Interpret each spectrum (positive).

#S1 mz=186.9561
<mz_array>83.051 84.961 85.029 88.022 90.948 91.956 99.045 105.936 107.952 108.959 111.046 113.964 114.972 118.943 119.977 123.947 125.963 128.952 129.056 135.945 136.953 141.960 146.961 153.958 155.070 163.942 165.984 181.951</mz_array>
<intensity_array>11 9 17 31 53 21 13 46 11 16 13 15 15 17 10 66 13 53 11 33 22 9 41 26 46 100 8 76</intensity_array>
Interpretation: Reads as inorganic or metal-containing ion. Eluted at 1.7 min.

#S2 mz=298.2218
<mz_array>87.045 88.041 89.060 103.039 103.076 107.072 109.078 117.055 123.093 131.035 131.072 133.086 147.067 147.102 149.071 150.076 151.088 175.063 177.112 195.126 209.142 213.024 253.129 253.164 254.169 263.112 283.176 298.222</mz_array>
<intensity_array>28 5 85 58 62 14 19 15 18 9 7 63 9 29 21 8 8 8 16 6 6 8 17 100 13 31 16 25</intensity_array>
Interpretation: Neutral losses: C2H7N to 253.164. Best ion formula, uncertain: C13H32NO6+. Eluted at 1.7 min.

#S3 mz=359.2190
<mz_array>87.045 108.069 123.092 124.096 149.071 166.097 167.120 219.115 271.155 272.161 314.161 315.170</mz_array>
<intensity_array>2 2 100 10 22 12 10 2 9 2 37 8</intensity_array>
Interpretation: Neutral losses: C2H7N to 314.161. Fragment formulas: 314.161 C16H20N5O2+, 123.092 C7H11N2+. Best ion formula, uncertain: C18H27N6O2+. Eluted at 1.6 min.

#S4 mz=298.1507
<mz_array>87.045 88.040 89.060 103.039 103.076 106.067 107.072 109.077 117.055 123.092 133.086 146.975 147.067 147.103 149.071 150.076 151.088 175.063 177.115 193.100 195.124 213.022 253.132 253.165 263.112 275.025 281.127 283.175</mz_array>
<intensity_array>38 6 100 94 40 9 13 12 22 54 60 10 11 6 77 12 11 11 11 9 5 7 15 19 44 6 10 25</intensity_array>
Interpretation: Small ions: 123.092 C7H11N2+, 117.055 C5H9O3+, 103.039 C4H7O3+, 89.060 C4H9O2+, 87.045 C4H7O2+. Commonly read as 89.060 (polyethylene glycol unit), though other structures fit. Candidate ion formulas, none certain: C12H20N5O4+ (69% of fragment height). Eluted at 1.6 min.

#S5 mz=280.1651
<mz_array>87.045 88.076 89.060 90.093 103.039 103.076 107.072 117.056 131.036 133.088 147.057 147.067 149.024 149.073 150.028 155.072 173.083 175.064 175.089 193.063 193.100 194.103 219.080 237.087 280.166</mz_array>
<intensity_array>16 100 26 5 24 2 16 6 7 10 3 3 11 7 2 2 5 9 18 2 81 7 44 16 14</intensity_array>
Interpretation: Small ions: 103.039 C4H7O3+, 89.060 C4H9O2+, 88.076 C4H10NO+, 87.045 C4H7O2+. Commonly read as 89.060 (polyethylene glycol unit), though other structures fit. Eluted at 1.7 min.

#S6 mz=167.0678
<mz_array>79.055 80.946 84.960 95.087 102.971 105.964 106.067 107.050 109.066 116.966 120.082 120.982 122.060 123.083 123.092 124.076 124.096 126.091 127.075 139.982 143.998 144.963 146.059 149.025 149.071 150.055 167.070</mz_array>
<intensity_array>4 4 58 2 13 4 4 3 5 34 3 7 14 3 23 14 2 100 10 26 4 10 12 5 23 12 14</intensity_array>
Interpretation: No annotation. Eluted at 1.7 min.

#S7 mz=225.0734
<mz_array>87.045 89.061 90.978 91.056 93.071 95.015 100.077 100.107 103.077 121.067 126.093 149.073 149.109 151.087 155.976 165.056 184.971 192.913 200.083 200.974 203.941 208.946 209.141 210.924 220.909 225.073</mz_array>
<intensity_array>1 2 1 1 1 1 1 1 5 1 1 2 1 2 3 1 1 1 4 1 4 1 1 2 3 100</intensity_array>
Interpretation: Ion formula C9H14NaO5+; adduct and structure open. This ion alone may not settle the call. Eluted at 1.7 min.

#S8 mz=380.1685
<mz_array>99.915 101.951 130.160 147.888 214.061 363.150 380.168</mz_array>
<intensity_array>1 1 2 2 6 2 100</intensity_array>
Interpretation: Best ion formula, uncertain: C18H23N5NaO3+. This ion alone may not settle the call. Eluted at 1.7 min.

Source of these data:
Species: Homo sapiens
Mass spectrometer: Q Exactive
Preparation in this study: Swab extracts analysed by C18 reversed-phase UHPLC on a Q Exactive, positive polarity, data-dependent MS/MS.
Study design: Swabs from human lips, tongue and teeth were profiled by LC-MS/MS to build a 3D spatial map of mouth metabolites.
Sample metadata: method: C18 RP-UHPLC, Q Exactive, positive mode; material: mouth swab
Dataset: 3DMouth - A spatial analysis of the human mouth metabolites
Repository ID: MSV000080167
